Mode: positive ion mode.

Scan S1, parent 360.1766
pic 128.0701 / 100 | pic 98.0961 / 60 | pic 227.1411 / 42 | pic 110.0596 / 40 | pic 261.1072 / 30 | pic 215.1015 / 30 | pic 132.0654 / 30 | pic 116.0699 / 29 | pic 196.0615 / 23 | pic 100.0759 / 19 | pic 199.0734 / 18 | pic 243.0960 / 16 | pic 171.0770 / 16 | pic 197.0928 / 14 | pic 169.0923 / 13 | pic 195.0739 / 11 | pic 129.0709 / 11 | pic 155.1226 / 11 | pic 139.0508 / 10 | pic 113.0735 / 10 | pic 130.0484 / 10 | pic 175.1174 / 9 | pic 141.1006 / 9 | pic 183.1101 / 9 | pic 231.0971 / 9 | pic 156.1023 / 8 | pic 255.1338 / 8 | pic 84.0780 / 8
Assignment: By mass alone: 132.0654 C5H10NO3+, 128.0701 C6H10NO2+, 116.0699 C5H10NO2+, 110.0596 C6H8NO+, 100.0759 C5H10NO+, 98.0961 C6H12N+. Ranked ion formulas (unconfirmed): C15H26N3O7+, score 0.17. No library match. Elutes at 25 s.

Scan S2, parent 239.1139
pic 137.0460 / 100 C5H5N4O+ | pic 153.0436 / 18 | pic 110.0367 / 16 C6H6O2+• | pic 154.0317 / 9 | pic 221.0961 / 9 | pic 138.0524 / 8 | pic 109.0820 / 7 | pic 198.2490 / 7 | pic 111.0492 / 6 | pic 132.0918 / 6 | pic 88.9531 / 6 | pic 146.0946 / 5 | pic 149.0916 / 5 | pic 151.1198 / 5 | pic 195.0671 / 5 | pic 196.1102 / 5 | pic 205.1100 / 5 | pic 135.0488 / 5 | pic 136.0129 / 5 | pic 161.1064 / 5 | pic 110.0725 / 5 | pic 158.1016 / 5 | pic 159.0312 / 5 | pic 185.8801 / 5 | pic 195.1154 / 4 | pic 186.9891 / 4 | pic 181.0872 / 4 | pic 124.9856 / 4
Assignment: C10H15N4O3+; most likely C10H14N4O3 as [M+H]+. No structure assigned. Confidence 0.78. Elutes at 42 s.

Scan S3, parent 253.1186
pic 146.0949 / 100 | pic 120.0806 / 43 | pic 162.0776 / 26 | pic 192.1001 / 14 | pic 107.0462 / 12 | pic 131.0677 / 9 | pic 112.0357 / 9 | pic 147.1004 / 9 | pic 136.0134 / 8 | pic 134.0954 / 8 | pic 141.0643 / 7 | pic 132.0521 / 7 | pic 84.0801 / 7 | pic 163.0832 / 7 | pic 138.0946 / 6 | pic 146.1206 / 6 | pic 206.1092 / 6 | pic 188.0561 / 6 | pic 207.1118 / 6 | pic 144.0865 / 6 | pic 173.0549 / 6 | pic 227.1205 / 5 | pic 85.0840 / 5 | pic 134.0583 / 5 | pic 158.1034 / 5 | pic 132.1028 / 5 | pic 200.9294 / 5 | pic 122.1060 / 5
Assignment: Best ion formula, uncertain: C12H17N2O4+. A better scan would help confirm this. Elutes at 46 s.

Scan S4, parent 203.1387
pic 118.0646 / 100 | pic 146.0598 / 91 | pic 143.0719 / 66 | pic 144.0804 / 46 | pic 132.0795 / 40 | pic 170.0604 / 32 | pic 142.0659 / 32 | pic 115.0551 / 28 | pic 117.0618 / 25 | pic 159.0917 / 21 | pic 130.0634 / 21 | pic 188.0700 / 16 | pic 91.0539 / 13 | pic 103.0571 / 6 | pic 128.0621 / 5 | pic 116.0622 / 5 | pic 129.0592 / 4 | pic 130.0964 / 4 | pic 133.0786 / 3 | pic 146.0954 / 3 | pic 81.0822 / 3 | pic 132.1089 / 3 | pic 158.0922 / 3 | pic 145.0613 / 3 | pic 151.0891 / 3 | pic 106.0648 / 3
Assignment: Tentatively Ala-Leu, CC(C)CC(NC(=O)C(C)N)C(=O)O or a related isomer (C9H18N2O3, [M+H]+). Much of the strong signal is not assigned to this ion. Elutes at 46 s.

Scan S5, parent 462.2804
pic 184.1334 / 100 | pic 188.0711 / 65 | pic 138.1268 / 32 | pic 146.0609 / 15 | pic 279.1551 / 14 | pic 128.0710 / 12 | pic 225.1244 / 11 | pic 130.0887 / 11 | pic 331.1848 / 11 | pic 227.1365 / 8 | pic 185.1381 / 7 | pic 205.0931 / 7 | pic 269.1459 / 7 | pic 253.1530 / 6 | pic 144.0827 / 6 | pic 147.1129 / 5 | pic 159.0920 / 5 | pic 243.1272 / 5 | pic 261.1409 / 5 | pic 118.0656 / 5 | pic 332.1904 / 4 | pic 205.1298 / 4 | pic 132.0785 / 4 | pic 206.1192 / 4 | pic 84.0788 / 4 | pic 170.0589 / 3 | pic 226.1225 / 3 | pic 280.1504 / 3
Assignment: By mass alone: 159.0920 C10H11N2+, 147.1129 C6H15N2O2+. No confident formula. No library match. Elutes at 54 s.

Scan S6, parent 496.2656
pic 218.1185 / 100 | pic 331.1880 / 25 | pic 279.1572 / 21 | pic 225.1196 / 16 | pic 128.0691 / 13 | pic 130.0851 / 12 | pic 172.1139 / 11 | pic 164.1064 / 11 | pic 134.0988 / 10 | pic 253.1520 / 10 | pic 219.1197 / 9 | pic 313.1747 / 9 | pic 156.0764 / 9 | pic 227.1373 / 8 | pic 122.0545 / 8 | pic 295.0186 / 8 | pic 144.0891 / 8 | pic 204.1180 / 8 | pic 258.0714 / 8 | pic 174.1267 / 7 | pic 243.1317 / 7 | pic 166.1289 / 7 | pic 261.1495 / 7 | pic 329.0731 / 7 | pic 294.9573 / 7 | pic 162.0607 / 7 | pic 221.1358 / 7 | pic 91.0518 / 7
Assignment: By mass alone: 164.1064 C10H14NO+, 156.0764 C6H10N3O2+. No confident formula. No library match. Elutes at 84 s.

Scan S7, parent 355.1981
pic 152.0703 / 100 C8H10NO2+ | pic 212.1400 / 93 C10H18N3O2+ | pic 113.0702 / 79 C5H9N2O+ | pic 295.1284 / 28 C14H19N2O5+ | pic 195.1115 / 20 | pic 116.0705 / 18 C5H10NO2+ | pic 153.0791 / 13 C8H11NO2+• | pic 194.1258 / 12 | pic 198.1106 / 11 C8H14N4O2+• | pic 114.0743 / 10 | pic 240.1286 / 10 | pic 162.0937 / 8 | pic 164.9832 / 8 | pic 169.1001 / 8 C13H13+ | pic 308.1441 / 8 | pic 98.0976 / 7 | pic 213.1429 / 7 | pic 149.0186 / 7 C3H5N2O5+ | pic 110.0287 / 6 | pic 181.0935 / 6 C4H13N4O4+ | pic 96.0406 / 6 | pic 141.0681 / 6 | pic 114.0523 / 5 | pic 103.0597 / 5 | pic 149.1085 / 5 | pic 193.9883 / 5 | pic 199.1227 / 5 C13H15N2+ | pic 161.0733 / 5
Assignment: Best ion formula, uncertain: C16H27N4O5+. Confidence 0.63. Elutes at 89 s.

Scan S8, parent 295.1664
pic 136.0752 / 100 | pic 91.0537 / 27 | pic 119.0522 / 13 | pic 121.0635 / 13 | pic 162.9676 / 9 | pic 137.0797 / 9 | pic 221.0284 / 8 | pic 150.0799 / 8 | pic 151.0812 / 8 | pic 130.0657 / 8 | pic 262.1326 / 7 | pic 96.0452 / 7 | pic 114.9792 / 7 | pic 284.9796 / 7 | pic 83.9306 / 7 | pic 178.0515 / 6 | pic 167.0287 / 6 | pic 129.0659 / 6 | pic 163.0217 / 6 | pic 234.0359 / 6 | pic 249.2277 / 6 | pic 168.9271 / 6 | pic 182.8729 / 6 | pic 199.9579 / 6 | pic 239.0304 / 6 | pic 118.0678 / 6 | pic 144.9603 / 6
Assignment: By mass alone: 136.0752 C8H10NO+, 129.0659 C5H9N2O2+, 91.0537 C7H7+. Often a marker: 136.0752 (tyrosine immonium), 91.0537 (benzyl or tropylium); isomers are possible. No confident formula. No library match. Elutes at 109 s.

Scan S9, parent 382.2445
pic 110.0710 / 100 C5H8N3+ | pic 223.1532 / 40 | pic 178.1333 / 35 C10H16N3+ | pic 251.1519 / 28 C14H21NO3+• | pic 338.2050 / 12 | pic 171.1497 / 8 C9H19N2O+ | pic 382.2433 / 8 C18H32N5O4+ (precursor) | pic 112.0730 / 8 | pic 193.1042 / 7 | pic 113.1139 / 7 | pic 320.2045 / 7 | pic 131.0021 / 7 | pic 259.1132 / 7 | pic 106.0623 / 7 | pic 95.0869 / 7 | pic 137.0721 / 7 | pic 144.0522 / 7 | pic 246.0461 / 7 | pic 186.0743 / 6 | pic 136.0818 / 6 | pic 250.0418 / 6 | pic 218.1150 / 6 | pic 82.0649 / 6 C5H8N+ | pic 208.9297 / 6 | pic 375.9696 / 6 | pic 266.1226 / 6 | pic 288.9608 / 6 | pic 234.1276 / 6
Assignment: Tentatively CCC(C)C(NC(=O)C(NC(=O)C(N)Cc1cnc[nH]1)C(C)CC)C(=O)O or a related isomer (C18H31N5O4, [M+H]+). Confidence 0.50. Elutes at 117 s.
Chance of each structure for C18H31N5O4 [M+H]+: CCC(C)C(NC(=O)C(NC(=O)C(N)Cc1cnc[nH]1)C(C)CC)C(=O)O 15% | CC(C)CC(NC(=O)C(CC(C)C)NC(=O)C(N)Cc1cnc[nH]1)C(=O)O 14% | CCC(C)C(NC(=O)C(N)Cc1cnc[nH]1)C(=O)NC(CC(C)C)C(=O)O 10% | CCC(C)C(NC(=O)C(Cc1cnc[nH]1)NC(=O)C(N)CC(C)C)C(=O)O 9% | CC(C)CC(N)C(=O)NC(Cc1cnc[nH]1)C(=O)NC(CC(C)C)C(=O)O 8% | something else 44%

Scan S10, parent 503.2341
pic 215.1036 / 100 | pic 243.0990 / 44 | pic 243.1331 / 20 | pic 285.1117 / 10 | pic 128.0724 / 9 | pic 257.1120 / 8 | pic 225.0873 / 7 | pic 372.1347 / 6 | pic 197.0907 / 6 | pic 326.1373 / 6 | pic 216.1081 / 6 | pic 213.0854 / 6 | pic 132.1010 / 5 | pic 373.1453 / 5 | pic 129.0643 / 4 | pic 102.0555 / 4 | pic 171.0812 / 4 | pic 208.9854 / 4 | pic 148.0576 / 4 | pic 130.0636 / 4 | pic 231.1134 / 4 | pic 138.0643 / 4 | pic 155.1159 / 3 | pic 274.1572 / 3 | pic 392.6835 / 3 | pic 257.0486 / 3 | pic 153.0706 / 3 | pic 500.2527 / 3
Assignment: The ion is C21H35N4O10+. A better scan would help confirm this. Elutes at 135 s.

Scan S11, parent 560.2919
pic 227.1385 / 100 C11H19N2O3+ | pic 255.1330 / 97 C12H19N2O4+ | pic 342.1659 / 59 C15H24N3O6+ | pic 324.1548 / 50 C15H22N3O5+ | pic 128.0699 / 31 C6H10NO2+ | pic 201.1234 / 20 C9H17N2O3+ | pic 173.1284 / 19 C8H17N2O2+ | pic 256.1366 / 18 | pic 225.0843 / 13 | pic 98.0968 / 11 C6H12N+ | pic 343.1672 / 10 | pic 199.1426 / 10 | pic 228.1418 / 10 | pic 325.1566 / 10 | pic 427.2601 / 9 | pic 215.1018 / 8 C9H15N2O4+ | pic 437.2450 / 7 | pic 560.2893 / 6 C24H42N5O10+ (precursor) | pic 409.2406 / 6 | pic 110.0601 / 5 C6H8NO+ | pic 542.2812 / 5 C24H40N5O9+ | pic 211.1062 / 5 | pic 438.2404 / 4 | pic 455.2492 / 4 C21H35N4O7+ | pic 288.1613 / 4 | pic 243.0981 / 4 | pic 219.1341 / 4 | pic 129.0744 / 3
Assignment: C24H42N5O10+; most likely C24H41N5O10 as [M+H]+. No structure assigned. Confidence 0.81. Elutes at 157 s.

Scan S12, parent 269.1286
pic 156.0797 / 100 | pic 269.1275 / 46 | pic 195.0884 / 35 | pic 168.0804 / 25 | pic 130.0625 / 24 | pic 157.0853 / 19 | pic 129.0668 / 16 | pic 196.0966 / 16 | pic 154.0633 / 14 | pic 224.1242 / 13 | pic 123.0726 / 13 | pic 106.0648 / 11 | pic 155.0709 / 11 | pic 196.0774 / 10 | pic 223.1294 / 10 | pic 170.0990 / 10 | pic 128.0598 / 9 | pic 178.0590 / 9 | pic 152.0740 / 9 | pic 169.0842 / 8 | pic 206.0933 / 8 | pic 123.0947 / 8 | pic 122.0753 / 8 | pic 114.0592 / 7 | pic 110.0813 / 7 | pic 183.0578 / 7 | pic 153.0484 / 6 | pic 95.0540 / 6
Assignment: Best ion formula, uncertain: C16H17N2O2+. Elutes at 170 s.

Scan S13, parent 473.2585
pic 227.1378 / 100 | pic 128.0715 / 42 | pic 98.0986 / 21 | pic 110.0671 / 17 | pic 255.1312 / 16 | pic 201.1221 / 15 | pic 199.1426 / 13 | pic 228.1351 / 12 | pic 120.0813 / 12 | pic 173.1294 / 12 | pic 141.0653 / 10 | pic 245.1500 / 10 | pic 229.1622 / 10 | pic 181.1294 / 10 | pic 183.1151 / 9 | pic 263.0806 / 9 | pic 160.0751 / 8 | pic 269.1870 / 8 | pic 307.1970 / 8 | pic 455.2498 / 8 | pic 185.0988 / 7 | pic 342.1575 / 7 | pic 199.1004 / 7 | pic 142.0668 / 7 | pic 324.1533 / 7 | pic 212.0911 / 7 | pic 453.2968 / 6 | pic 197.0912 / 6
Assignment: By mass alone: 160.0751 C10H10NO+, 141.0653 C6H9N2O2+. No confident formula. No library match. Elutes at 179 s.

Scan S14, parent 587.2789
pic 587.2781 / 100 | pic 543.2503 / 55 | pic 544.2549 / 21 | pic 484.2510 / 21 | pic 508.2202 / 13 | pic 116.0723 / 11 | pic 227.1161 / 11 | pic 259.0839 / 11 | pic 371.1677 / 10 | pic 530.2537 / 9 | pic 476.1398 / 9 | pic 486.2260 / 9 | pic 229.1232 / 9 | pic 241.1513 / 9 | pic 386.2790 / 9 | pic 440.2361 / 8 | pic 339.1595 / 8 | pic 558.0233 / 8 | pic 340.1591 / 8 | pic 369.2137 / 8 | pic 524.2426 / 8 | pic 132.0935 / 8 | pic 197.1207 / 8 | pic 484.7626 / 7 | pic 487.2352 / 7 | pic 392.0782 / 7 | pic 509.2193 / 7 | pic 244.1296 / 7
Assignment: The ion is C26H40N6NaO8+. This ion alone may not settle the call. Elutes at 184 s.

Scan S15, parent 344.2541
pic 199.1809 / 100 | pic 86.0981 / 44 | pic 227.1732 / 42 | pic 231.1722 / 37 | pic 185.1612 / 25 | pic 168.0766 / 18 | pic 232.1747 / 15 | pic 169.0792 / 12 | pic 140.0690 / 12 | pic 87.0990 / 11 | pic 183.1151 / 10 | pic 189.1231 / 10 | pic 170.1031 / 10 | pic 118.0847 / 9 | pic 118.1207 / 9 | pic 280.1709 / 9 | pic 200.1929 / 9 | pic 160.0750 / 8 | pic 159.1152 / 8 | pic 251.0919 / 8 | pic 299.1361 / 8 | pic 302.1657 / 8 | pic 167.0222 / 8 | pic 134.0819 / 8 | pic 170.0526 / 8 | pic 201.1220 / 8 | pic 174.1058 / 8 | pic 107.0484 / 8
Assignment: Best ion formula, uncertain: C17H34N3O4+. Elutes at 190 s.

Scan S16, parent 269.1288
pic 156.0802 / 100 C11H10N+ | pic 269.1274 / 37 C16H17N2O2+ (precursor) | pic 129.0704 / 27 C10H9+ | pic 168.0796 / 26 C12H10N+ | pic 106.0645 / 23 C7H8N+ | pic 183.1004 / 16 | pic 154.0679 / 15 | pic 170.0991 / 15 | pic 167.0202 / 11 | pic 171.1037 / 10 C12H13N+• | pic 195.0870 / 10 | pic 225.1315 / 10 | pic 165.9883 / 8 | pic 197.1089 / 8 | pic 152.0690 / 8 | pic 155.0776 / 8 | pic 206.0949 / 8 | pic 128.0627 / 7 | pic 179.0781 / 7 | pic 196.0779 / 7 | pic 114.0539 / 7 C5H8NO2+ | pic 130.0775 / 7 | pic 95.0875 / 7 | pic 169.0774 / 7 | pic 180.0797 / 7 C13H10N+ | pic 225.1631 / 7 | pic 144.0893 / 6 | pic 218.0721 / 6
Assignment: C16H17N2O2+; most likely C16H16N2O2 as [M+H]+. No structure assigned. A better scan would help confirm this. Confidence 0.73. Elutes at 193 s.
Chance of each structure for C16H16N2O2 [M+H]+: Lysergic acid, CN1CC(C(=O)O)C=C2c3cccc4[nH]cc(c34)CC21 7% | CN1CC2CC3(OC2=O)c2cccc4[nH]cc(c24)CC13 5% | CC12CCC(=O)N1C(C=O)Cc1c2[nH]c2ccccc12 3% | something else 85%

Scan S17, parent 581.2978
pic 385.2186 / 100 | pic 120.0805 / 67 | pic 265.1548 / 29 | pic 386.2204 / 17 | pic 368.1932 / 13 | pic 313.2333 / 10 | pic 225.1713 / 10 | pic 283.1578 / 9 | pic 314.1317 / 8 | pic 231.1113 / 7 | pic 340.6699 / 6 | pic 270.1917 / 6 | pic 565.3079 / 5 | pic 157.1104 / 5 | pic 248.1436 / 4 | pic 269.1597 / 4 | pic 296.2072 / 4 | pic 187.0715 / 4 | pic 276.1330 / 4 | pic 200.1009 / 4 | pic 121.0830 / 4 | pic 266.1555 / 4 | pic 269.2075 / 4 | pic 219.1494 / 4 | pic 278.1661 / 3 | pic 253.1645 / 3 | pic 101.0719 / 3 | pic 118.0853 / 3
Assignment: By mass alone: 120.0805 C8H10N+. Often a marker: 120.0805 (phenylalanine immonium); isomers are possible. No confident formula. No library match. Elutes at 198 s.

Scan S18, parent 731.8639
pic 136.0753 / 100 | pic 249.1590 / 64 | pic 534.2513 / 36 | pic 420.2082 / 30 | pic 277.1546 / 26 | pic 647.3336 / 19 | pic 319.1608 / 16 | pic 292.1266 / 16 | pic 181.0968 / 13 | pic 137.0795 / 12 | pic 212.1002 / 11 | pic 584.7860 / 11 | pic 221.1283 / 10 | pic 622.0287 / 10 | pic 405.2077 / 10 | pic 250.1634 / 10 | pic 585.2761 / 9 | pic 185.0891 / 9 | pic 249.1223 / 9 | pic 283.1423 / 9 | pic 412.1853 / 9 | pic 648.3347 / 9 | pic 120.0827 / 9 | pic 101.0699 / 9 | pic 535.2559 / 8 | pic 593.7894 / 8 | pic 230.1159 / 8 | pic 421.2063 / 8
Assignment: By mass alone: 136.0753 C8H10NO+. Often a marker: 136.0753 (tyrosine immonium); isomers are possible. No confident formula. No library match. Elutes at 206 s.

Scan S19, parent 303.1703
pic 180.1011 / 100 C10H14NO2+ | pic 120.0840 / 24 | pic 138.0903 / 16 C8H12NO+ | pic 163.1093 / 10 | pic 188.1423 / 10 C13H18N+ | pic 183.1038 / 9 | pic 96.0819 / 9 | pic 146.0577 / 9 | pic 201.1403 / 9 | pic 205.0843 / 9 | pic 197.1187 / 8 | pic 198.1831 / 8 | pic 198.0318 / 8 | pic 121.0882 / 8 | pic 168.0961 / 7 | pic 196.9202 / 7 | pic 172.0324 / 7 | pic 124.0758 / 7 C7H10NO+ | pic 135.9371 / 7 | pic 108.0580 / 6 | pic 245.1041 / 6 | pic 110.0725 / 6 | pic 275.0560 / 6 | pic 134.0976 / 6 | pic 162.0904 / 6 C10H12NO+ | pic 167.0247 / 6 | pic 204.1151 / 6 | pic 227.0269 / 6
Assignment: C17H23N2O3+; most likely C17H22N2O3 as [M+H]+. No structure assigned. Confidence 0.84. Elutes at 208 s.

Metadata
Organism: Mus musculus
Mass spectrometer: impact
Material: caecum tissue
Health: healthy
Extract: methanol-water (1:1)
Method: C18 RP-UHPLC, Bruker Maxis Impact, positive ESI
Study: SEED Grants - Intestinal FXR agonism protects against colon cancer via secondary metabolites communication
Keywords: SEED Grants, Mouse, GNPS, Metabolomics
